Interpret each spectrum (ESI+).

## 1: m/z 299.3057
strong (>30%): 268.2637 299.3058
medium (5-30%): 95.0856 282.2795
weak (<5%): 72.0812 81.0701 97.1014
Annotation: [M+H]+ of C18H38N2O; a weak lead is N-[3-(methylamino)propyl]tetradecanamide, CCCCCCCCCCCCCC(=O)NCCCNC or something close to it. RT = 290 s.
Possible structures for C18H38N2O [M+H]+ (probability): N-[3-(methylamino)propyl]tetradecanamide, CCCCCCCCCCCCCC(=O)NCCCNC, p=65%; not listed, p=35%
Annotated peaks: m/z 72.0812 C4H10N+; m/z 81.0701 C6H9+; m/z 95.0856 C7H11+; m/z 97.1014 C7H13+; m/z 268.2637 C17H34NO+ (CH5N lost); m/z 282.2795 C18H36NO+ (NH3 lost); m/z 299.3058 C18H39N2O+ (precursor)

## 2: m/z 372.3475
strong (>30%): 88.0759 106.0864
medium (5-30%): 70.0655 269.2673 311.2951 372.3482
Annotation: Likely N,N-bis(2-hydroxyethyl)octadecanamide, CCCCCCCCCCCCCCCCCC(=O)N(CCO)CCO or a close isomer (C22H45NO3, [M+H]+). Class: Fatty Acyls. RT = 389 s.
Possible structures for C22H45NO3 [M+H]+ (probability): N,N-bis(2-hydroxyethyl)octadecanamide, CCCCCCCCCCCCCCCCCC(=O)N(CCO)CCO, p=76%; not listed, p=24%
Annotated peaks: m/z 70.0655 C4H8N+; m/z 88.0759 C4H10NO+; m/z 106.0864 C4H12NO2+; m/z 311.2951 C20H39O2+ (C2H7NO lost); m/z 372.3482 C22H46NO3+ (precursor)

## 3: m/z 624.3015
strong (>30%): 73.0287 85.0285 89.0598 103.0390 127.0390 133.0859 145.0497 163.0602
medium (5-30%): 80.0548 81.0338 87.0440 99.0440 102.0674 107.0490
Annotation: Likely formula C31H42O12 ([M+NH4]+, ion C31H46NO12+). RT = 217 s.
Possible structures for C31H42O12 [M+NH4]+ (probability): CC(O)(CC(=O)O)CC(=O)OCC1OC(OC(CCCCc2ccc(O)cc2)CCc2ccc(O)cc2)C(O)C(O)C1O (in silico), p=15%; not listed, p=85%
Annotated peaks: m/z 73.0287 C3H5O2+; m/z 81.0338 C5H5O+; m/z 85.0285 C4H5O2+; m/z 87.0440 C4H7O2+; m/z 89.0598 C4H9O2+; m/z 99.0440 C5H7O2+; m/z 103.0390 C4H7O3+; m/z 107.0490 C7H7O+; m/z 127.0390 C6H7O3+; m/z 133.0859 C6H13O3+; m/z 145.0497 C6H9O4+; m/z 163.0602 C6H11O5+

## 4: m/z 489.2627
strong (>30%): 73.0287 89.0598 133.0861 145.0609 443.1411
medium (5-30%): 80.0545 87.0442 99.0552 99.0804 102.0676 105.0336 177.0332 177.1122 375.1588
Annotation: Formula candidates: C23H41N2O7S+ (85% of fragment height). If C23H41N2O7S+: main product ions: 375.1588 C16H27N2O6S+, 177.1122 C8H17O4+, 145.0609 C5H9N2O3+, 133.0861 C6H13O3+, 105.0336 C7H5O+, 99.0804 C6H11O+, 99.0552 C4H7N2O+, 89.0598 C4H9O2+, 87.0442 C4H7O2+, 73.0287 C3H5O2+. RT = 218 s

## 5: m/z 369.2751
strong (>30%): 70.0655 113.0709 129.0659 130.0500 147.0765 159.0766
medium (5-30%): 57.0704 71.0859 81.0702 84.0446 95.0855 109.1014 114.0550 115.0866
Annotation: Likely formula C20H36N2O4 ([M+H]+, ion C20H37N2O4+). RT = 302 s.
Annotated peaks: m/z 57.0704 C4H9+; m/z 70.0655 C4H8N+; m/z 71.0859 C5H11+; m/z 81.0702 C6H9+; m/z 84.0446 C4H6NO+; m/z 95.0855 C7H11+; m/z 109.1014 C8H13+; m/z 113.0709 C5H9N2O+; m/z 114.0550 C5H8NO2+; m/z 115.0866 C5H11N2O+; m/z 129.0659 C5H9N2O2+; m/z 130.0500 C5H8NO3+; m/z 147.0765 C5H11N2O3+; m/z 159.0766 C6H11N2O3+

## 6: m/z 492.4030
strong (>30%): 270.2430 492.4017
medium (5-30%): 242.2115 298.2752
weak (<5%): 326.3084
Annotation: Formula candidates: C30H54NO4+ (69% of fragment height). RT = 445 s

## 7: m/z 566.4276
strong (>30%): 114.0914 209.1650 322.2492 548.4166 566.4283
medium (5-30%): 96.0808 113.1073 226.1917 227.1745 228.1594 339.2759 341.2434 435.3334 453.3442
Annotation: Tentatively O=C1CCCCCNC(=O)CCCCCNC(=O)CCCCCNC(=O)CCCCCNC(=O)CCCCCN1 (C30H55N5O5, [M+H]+). RT = 175 s.
Possible structures for C30H55N5O5 [M+H]+ (probability): O=C1CCCCCNC(=O)CCCCCNC(=O)CCCCCNC(=O)CCCCCNC(=O)CCCCCN1, p=58%; not listed, p=42%
Annotated peaks: m/z 96.0808 C6H10N+; m/z 113.1073 C6H13N2+; m/z 114.0914 C6H12NO+; m/z 209.1650 C12H21N2O+; m/z 226.1917 C12H24N3O+; m/z 228.1594 C12H22NO3+; m/z 322.2492 C18H32N3O2+; m/z 339.2759 C18H35N4O2+; m/z 341.2434 C18H33N2O4+; m/z 435.3334 C24H43N4O3+; m/z 453.3442 C24H45N4O4+; m/z 548.4166 C30H54N5O4+ (H2O lost); m/z 566.4283 C30H56N5O5+ (precursor)

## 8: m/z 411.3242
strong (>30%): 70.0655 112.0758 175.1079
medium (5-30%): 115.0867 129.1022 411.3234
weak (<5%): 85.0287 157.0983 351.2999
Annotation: Low-mass fragments fit 129.1022 C6H13N2O+, 115.0867 C5H11N2O+, 112.0758 C6H10NO+, 70.0655 C4H8N+. RT = 324 s

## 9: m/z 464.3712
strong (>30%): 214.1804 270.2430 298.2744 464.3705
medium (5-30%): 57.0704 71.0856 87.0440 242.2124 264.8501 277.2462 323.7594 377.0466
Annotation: Low-mass fragments fit 87.0440 C4H7O2+, 71.0856 C5H11+, 57.0704 C4H9+. Formula candidates: C26H51NNaO4+ (80% of fragment height). RT = 424 s

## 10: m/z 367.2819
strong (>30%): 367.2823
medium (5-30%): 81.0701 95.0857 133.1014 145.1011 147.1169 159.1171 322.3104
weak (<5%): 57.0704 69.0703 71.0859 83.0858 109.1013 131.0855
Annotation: Low-mass fragments fit 159.1171 C12H15+, 147.1169 C11H15+, 145.1011 C11H13+, 133.1014 C10H13+, 131.0855 C10H11+, 109.1013 C8H13+, 95.0857 C7H11+, 83.0858 C6H11+, 81.0701 C6H9+, 71.0859 C5H11+, 69.0703 C5H9+, 57.0704 C4H9+. Formula candidates: C20H40NaO4+ (94% of fragment height). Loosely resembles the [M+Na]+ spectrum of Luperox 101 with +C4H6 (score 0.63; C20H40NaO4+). RT = 350 s

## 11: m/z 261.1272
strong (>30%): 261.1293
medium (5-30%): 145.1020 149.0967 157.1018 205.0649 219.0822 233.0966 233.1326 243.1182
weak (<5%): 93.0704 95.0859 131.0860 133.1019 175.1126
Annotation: Precursor loses CO to 233.1326, C2H4 to 233.0966, C4H8 to 205.0649. Low-mass fragments fit 157.1018 C12H13+, 131.0860 C10H11+, 95.0859 C7H11+, 93.0704 C7H9+. RT = 187 s

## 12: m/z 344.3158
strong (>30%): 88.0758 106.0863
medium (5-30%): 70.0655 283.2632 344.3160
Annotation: Likely N,N-bis(2-hydroxyethyl)hexadecanamide, CCCCCCCCCCCCCCCC(=O)N(CCO)CCO or a close isomer (C20H41NO3, [M+H]+). Class: Fatty Acyls. RT = 355 s.
Possible structures for C20H41NO3 [M+H]+ (probability): N,N-bis(2-hydroxyethyl)hexadecanamide, CCCCCCCCCCCCCCCC(=O)N(CCO)CCO, p=78%; not listed, p=22%
Annotated peaks: m/z 70.0655 C4H8N+; m/z 88.0758 C4H10NO+; m/z 106.0863 C4H12NO2+; m/z 283.2632 C18H35O2+ (C2H7NO lost); m/z 344.3160 C20H42NO3+ (precursor)

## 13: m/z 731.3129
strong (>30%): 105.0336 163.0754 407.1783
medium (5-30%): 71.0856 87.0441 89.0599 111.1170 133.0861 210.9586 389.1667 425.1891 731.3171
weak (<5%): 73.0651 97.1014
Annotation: Low-mass fragments fit 133.0861 C6H13O3+, 111.1170 C8H15+, 89.0599 C4H9O2+, 87.0441 C4H7O2+, 71.0856 C5H11+. RT = 325 s

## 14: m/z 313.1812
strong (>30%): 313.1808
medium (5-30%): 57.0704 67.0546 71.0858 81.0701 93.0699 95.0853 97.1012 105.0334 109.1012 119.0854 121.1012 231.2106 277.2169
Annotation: Low-mass fragments fit 121.1012 C9H13+, 119.0854 C9H11+, 109.1012 C8H13+, 97.1012 C7H13+, 95.0853 C7H11+, 93.0699 C7H9+, 81.0701 C6H9+, 71.0858 C5H11+, 67.0546 C5H7+, 57.0704 C4H9+. RT = 263 s

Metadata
Organism or sample type: Homo sapiens
Mass spectrometer: Q Exactive
Preparation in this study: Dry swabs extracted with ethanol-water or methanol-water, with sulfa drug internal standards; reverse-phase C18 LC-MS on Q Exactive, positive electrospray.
Run details: clinical group: Staphylococcus aureus device infection; material: skin swab; treatment: bacteriophage therapy with antibiotics; method: C18 reverse phase, positive ESI, Q Exactive; extract: ethanol-water (1:1); time: day 16
Dataset: Bacteriophage
Keywords: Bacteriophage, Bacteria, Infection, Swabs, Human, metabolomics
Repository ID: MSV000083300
